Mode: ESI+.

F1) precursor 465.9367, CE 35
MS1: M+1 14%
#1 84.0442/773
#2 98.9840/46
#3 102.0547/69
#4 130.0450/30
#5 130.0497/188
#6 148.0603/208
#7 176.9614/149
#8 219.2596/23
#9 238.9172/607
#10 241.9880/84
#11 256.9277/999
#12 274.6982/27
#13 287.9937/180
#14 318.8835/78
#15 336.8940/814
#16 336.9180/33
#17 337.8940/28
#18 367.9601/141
Losses from the precursor: H3PO4 to 367.9601, C5H7NO3 to 336.8940. Small ions: 148.0603 C5H10NO4+, 130.0497 C5H8NO3+, 102.0547 C4H8NO2+, 84.0442 C4H6NO+. RT 12.4 min.

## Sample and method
Organism or sample type: Homo sapiens
Acquired on: Thermo Orbitrap Fusion Lumos Tribrid
Treatment: rapamycin (mTOR inhibitor)
Method: HILIC positive mode
Health: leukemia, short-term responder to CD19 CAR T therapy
Material: CAR-T cells
Sample: outcome: Short term responders
Project: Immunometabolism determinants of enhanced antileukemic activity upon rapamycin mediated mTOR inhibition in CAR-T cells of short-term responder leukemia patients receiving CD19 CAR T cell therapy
